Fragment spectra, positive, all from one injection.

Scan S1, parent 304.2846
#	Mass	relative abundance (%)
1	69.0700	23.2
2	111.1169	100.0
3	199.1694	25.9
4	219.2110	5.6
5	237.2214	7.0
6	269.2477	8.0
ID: Likely formula C17H34O3 ([M+NH4]+, ion C17H38NO3+). Confidence 0.86. Retention 1399 s.
Assigned peaks: 69.0700 = C5H9+; 111.1169 = C8H15+; 219.2110 = C16H27+; 237.2214 = C16H29O+; 269.2477 = C17H33O2+

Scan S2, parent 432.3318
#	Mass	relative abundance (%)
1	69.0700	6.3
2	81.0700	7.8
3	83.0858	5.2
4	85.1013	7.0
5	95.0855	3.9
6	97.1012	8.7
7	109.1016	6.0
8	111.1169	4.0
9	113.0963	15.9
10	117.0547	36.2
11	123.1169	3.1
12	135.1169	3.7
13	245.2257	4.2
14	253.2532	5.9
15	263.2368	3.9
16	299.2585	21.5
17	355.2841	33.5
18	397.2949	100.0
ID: Best ion formula, uncertain: C23H46NO6+. Retention 1400 s.
Assigned peaks: 69.0700 = C5H9+; 81.0700 = C6H9+; 83.0858 = C6H11+; 85.1013 = C6H13+; 97.1012 = C7H13+; 109.1016 = C8H13+; 113.0963 = C7H13O+; 117.0547 = C5H9O3+; 253.2532 = C17H33O+; 299.2585 = C18H35O3+; 355.2841 = C21H39O4+; 397.2949 = C23H41O5+

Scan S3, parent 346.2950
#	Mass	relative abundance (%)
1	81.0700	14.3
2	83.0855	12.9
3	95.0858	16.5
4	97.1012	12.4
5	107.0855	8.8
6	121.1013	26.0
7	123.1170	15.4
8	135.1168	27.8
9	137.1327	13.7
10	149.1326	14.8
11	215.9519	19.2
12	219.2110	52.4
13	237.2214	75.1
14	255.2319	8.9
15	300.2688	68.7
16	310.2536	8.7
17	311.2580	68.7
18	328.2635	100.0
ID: Composition C19H40NO4+; not identified further. Class: Glycerolipids. Confidence 1.00. Retention 1402 s.
Assigned peaks: 81.0700 = C6H9+; 83.0855 = C6H11+; 95.0858 = C7H11+; 97.1012 = C7H13+; 107.0855 = C8H11+; 123.1170 = C9H15+; 135.1168 = C10H15+; 137.1327 = C10H17+; 149.1326 = C11H17+; 219.2110 = C16H27+; 237.2214 = C16H29O+; 255.2319 = C16H31O2+; 311.2580 = C19H35O3+

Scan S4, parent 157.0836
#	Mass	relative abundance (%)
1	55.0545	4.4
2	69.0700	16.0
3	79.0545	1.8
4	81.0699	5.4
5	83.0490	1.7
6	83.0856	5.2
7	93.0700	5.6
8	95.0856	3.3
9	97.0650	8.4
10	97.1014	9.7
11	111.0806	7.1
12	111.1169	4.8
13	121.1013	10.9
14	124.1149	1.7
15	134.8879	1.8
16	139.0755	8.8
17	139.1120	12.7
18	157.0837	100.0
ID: Likely formula C6H14O3 ([M+Na]+, ion C6H14NaO3+). Retention 1403 s.

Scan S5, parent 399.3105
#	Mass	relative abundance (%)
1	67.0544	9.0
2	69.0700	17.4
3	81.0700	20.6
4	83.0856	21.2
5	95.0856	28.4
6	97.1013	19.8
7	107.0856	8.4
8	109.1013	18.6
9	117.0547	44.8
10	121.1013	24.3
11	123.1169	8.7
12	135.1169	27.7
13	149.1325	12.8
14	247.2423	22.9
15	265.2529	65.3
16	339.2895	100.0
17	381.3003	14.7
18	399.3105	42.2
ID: Best ion formula, uncertain: C23H43O5+. Retention 1404 s.
Assigned peaks: 67.0544 = C5H7+; 69.0700 = C5H9+; 81.0700 = C6H9+; 83.0856 = C6H11+; 95.0856 = C7H11+; 97.1013 = C7H13+; 107.0856 = C8H11+; 109.1013 = C8H13+; 117.0547 = C5H9O3+; 123.1169 = C9H15+; 135.1169 = C10H15+; 149.1325 = C11H17+; 247.2423 = C18H31+; 265.2529 = C18H33O+; 339.2895 = C21H39O3+; 381.3003 = C23H41O4+; 399.3105 = C23H43O5+ precursor

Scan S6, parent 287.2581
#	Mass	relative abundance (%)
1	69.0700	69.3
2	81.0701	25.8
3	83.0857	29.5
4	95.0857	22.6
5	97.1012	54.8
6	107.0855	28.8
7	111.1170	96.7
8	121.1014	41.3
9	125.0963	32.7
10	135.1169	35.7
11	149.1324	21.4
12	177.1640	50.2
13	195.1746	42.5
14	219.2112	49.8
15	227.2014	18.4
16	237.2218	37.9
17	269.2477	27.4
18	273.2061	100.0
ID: Likely formula C17H34O3 ([M+H]+, ion C17H35O3+). Confidence 0.87. Retention 1410 s.
Assigned peaks: 69.0700 = C5H9+; 81.0701 = C6H9+; 83.0857 = C6H11+; 95.0857 = C7H11+; 97.1012 = C7H13+; 107.0855 = C8H11+; 111.1170 = C8H15+; 125.0963 = C8H13O+; 135.1169 = C10H15+; 149.1324 = C11H17+; 219.2112 = C16H27+; 227.2014 = C14H27O2+; 237.2218 = C16H29O+; 269.2477 = C17H33O2+

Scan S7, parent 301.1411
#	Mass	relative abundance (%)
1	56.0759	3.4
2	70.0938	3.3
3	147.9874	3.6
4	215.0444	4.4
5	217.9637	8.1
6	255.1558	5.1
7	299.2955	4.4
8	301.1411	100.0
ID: Composition C16H22NaO4+; not identified further. Another ion of the same compound would help confirm this. Retention 1412 s.

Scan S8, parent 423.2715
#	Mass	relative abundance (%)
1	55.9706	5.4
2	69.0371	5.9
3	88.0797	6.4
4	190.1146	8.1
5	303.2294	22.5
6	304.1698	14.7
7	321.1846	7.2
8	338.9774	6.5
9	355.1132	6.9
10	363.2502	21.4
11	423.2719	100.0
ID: Composition C22H40NaO6+; not identified further. A better scan would help confirm this. Retention 1414 s.

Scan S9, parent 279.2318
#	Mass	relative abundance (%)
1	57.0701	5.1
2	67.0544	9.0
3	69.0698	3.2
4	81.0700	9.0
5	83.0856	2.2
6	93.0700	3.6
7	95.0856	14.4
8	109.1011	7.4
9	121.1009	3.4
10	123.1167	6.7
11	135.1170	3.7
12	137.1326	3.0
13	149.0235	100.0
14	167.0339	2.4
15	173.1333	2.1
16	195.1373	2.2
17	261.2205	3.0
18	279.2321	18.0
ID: Composition C18H31O2+; not identified further. Some main peaks are unassigned, so the spectrum may be mixed. Retention 1414 s.

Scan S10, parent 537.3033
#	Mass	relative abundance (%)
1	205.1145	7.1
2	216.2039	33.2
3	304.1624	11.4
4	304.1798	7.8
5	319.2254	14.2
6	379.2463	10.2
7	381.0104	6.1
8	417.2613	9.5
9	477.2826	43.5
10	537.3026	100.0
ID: Likely formula C27H46O9 ([M+Na]+, ion C27H46NaO9+). Another ion of the same compound would help confirm this. Confidence 0.72. Retention 1415 s.
Assigned peaks: 319.2254 = C18H32NaO3+; 379.2463 = C20H36NaO5+; 417.2613 = C23H38NaO5+; 477.2826 = C25H42NaO7+; 537.3026 = C27H46NaO9+ precursor

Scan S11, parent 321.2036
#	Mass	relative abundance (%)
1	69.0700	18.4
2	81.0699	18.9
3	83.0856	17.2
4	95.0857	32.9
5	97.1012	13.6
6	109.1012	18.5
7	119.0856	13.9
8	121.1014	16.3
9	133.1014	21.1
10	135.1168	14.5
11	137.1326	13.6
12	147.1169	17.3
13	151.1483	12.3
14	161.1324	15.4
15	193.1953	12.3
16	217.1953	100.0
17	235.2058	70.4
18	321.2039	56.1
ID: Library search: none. Ranked ion formulas (unconfirmed): C17H30NaO4+, score 0.16. Low-mass fragments fit 151.1483 C11H19+, 137.1326 C10H17+, 135.1168 C10H15+, 119.0856 C9H11+, 109.1012 C8H13+, 97.1012 C7H13+, 95.0857 C7H11+, 83.0856 C6H11+, 81.0699 C6H9+, 69.0700 C5H9+. Retention 1416 s.

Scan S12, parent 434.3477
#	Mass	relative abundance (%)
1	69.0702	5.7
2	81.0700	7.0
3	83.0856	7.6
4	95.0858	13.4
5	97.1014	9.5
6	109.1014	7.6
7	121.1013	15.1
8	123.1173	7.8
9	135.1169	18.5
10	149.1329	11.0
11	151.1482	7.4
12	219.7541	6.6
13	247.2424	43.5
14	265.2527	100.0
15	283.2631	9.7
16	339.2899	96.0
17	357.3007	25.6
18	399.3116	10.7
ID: Likely formula C23H44O6 ([M+NH4]+, ion C23H48NO6+). Confidence 0.98. Retention 1422 s.
Assigned peaks: 69.0702 = C5H9+; 81.0700 = C6H9+; 83.0856 = C6H11+; 95.0858 = C7H11+; 97.1014 = C7H13+; 109.1014 = C8H13+; 123.1173 = C9H15+; 135.1169 = C10H15+; 149.1329 = C11H17+; 151.1482 = C11H19+; 283.2631 = C18H35O2+; 339.2899 = C21H39O3+; 357.3007 = C21H41O4+; 399.3116 = C23H43O5+

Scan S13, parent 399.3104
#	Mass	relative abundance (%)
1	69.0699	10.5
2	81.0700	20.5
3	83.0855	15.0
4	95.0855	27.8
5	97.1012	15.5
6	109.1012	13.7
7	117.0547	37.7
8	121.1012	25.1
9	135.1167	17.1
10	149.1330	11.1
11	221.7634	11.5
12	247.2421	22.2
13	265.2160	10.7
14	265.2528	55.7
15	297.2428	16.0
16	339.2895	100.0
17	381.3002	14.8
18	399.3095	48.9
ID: Best ion formula, uncertain: C23H43O5+. Retention 1424 s.
Assigned peaks: 69.0699 = C5H9+; 81.0700 = C6H9+; 83.0855 = C6H11+; 95.0855 = C7H11+; 97.1012 = C7H13+; 109.1012 = C8H13+; 117.0547 = C5H9O3+; 135.1167 = C10H15+; 149.1330 = C11H17+; 247.2421 = C18H31+; 265.2160 = C17H29O2+; 265.2528 = C18H33O+; 297.2428 = C18H33O3+; 339.2895 = C21H39O3+; 381.3002 = C23H41O4+; 399.3095 = C23H43O5+ precursor

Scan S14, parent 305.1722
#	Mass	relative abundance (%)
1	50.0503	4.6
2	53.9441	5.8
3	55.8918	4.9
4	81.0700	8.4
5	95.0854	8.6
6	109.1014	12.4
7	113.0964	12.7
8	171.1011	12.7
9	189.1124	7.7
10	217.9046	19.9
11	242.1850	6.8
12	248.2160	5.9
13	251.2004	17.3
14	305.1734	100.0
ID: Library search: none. No confident formula. Low-mass fragments fit 113.0964 C7H13O+, 109.1014 C8H13+, 95.0854 C7H11+, 81.0700 C6H9+. Retention 1425 s.

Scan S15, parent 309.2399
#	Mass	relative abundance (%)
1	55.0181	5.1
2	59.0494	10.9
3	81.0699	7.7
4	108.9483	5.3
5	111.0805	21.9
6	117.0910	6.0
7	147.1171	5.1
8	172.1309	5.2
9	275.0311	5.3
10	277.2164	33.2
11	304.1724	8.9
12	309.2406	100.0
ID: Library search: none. No confident formula. Low-mass fragments fit 117.0910 C6H13O2+, 81.0699 C6H9+, 59.0494 C3H7O+, 55.0181 C3H3O+. Retention 1426 s.

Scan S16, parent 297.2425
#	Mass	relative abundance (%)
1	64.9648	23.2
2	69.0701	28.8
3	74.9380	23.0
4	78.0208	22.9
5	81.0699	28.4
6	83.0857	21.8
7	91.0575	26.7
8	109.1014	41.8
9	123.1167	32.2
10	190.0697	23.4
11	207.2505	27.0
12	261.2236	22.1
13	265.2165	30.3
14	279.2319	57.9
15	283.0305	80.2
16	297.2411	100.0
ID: Likely formula C18H32O3 ([M+H]+, ion C18H33O3+). Retention 1426 s.

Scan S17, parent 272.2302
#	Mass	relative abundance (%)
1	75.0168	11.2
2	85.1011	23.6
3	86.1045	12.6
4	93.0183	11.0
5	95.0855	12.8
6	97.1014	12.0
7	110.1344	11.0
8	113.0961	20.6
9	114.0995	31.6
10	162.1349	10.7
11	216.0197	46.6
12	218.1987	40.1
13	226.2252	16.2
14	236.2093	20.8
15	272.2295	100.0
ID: Best ion formula, uncertain: C16H31O3+. The selected precursor is its M+1 isotope peak. Retention 1432 s.

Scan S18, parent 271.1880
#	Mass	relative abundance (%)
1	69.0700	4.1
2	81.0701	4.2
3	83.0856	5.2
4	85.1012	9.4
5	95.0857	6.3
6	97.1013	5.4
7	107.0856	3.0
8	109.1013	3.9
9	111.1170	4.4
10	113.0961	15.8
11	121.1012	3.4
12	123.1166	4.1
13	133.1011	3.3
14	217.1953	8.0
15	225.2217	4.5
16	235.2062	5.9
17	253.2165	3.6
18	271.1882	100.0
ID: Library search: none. No confident formula. Low-mass fragments fit 85.1012 C6H13+, 69.0700 C5H9+. Retention 1433 s.

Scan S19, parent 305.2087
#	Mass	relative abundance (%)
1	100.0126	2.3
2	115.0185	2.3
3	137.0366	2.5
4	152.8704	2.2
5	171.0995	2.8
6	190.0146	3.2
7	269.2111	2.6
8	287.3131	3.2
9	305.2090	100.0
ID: Composition C17H30NaO3+; not identified further. Another ion of the same compound would help confirm this. Retention 1433 s.

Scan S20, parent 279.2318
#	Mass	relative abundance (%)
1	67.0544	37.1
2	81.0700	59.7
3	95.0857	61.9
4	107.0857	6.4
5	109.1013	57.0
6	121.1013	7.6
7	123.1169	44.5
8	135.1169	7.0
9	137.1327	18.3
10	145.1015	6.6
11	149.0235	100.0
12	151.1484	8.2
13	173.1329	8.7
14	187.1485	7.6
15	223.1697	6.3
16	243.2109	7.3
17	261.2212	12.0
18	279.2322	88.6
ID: Composition C18H31O2+; not identified further. Class: Fatty Acyls. Confidence 1.00. Retention 1436 s.
Assigned peaks: 67.0544 = C5H7+; 81.0700 = C6H9+; 95.0857 = C7H11+; 107.0857 = C8H11+; 109.1013 = C8H13+; 123.1169 = C9H15+; 135.1169 = C10H15+; 137.1327 = C10H17+; 145.1015 = C11H13+; 151.1484 = C11H19+; 223.1697 = C14H23O2+; 243.2109 = C18H27+; 261.2212 = C18H29O+; 279.2322 = C18H31O2+ precursor

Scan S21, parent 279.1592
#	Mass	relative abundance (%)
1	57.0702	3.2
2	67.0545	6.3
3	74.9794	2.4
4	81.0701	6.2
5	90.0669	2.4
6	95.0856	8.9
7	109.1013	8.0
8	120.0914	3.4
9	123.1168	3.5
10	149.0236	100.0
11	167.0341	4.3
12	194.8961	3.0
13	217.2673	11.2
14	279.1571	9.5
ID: Likely formula C16H22O4 ([M+H]+, ion C16H23O4+). Class: Benzene and substituted derivatives. Confidence 0.96. Retention 1443 s.
Candidates for C16H22O4 [M+H]+, with the chance of each: Dibutyl phthalate, CCCCOC(=O)c1ccccc1C(=O)OCCCC 30%; Diisobutyl phthalate, CC(C)COC(=O)c1ccccc1C(=O)OCC(C)C 8%; none of these 62%
Assigned peaks: 67.0545 = C5H7+; 81.0701 = C6H9+; 95.0856 = C7H11+; 109.1013 = C8H13+; 149.0236 = C8H5O3+; 167.0341 = C8H7O4+; 279.1571 = C16H23O4+ precursor

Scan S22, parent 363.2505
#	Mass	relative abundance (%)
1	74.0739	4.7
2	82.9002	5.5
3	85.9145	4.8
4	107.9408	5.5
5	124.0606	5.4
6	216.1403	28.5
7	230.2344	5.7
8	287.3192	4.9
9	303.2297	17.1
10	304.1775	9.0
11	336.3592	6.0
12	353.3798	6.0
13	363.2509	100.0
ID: Best ion formula, uncertain: C20H36NaO4+. A better scan would help confirm this. Retention 1445 s.

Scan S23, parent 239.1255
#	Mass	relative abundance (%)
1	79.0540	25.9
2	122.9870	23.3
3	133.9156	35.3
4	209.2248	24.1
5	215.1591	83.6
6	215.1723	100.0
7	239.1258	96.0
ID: Composition C11H20NaO4+; not identified further. Another ion of the same compound would help confirm this. Retention 1447 s.

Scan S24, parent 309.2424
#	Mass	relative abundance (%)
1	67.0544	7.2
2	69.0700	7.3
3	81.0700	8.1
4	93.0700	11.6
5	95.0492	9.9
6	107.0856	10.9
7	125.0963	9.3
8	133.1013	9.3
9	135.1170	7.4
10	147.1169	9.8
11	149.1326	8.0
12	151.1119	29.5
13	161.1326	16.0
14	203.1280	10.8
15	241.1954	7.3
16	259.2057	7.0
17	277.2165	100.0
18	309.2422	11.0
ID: Likely the lipid FA 18:3;O methyl ester (C19H32O3, [M+H]+). Confidence 0.75. Retention 1449 s.
Assigned peaks: 67.0544 = C5H7+; 69.0700 = C5H9+; 81.0700 = C6H9+; 93.0700 = C7H9+; 95.0492 = C6H7O+; 107.0856 = C8H11+; 125.0963 = C8H13O+; 133.1013 = C10H13+; 135.1170 = C10H15+; 147.1169 = C11H15+; 149.1326 = C11H17+; 151.1119 = C10H15O+; 161.1326 = C12H17+; 241.1954 = C18H25+; 259.2057 = C18H27O+; 277.2165 = C18H29O2+; 309.2422 = C19H33O3+ precursor

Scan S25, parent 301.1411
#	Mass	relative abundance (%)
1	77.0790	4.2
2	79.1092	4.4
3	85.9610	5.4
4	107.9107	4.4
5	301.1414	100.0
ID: Composition C16H22NaO4+; not identified further. Another ion of the same compound would help confirm this. Retention 1455 s.

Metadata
Listed for the study as a whole: Synechococcus, environmental samples
Acquired on: Q Exactive HF
Preparation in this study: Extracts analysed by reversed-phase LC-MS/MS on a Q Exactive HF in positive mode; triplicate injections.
Sample metadata: material: algae extract; method: positive mode LC-MS/MS, Q Exactive HF
Title: DOM Interlab-LCMS 2021 - Lab24
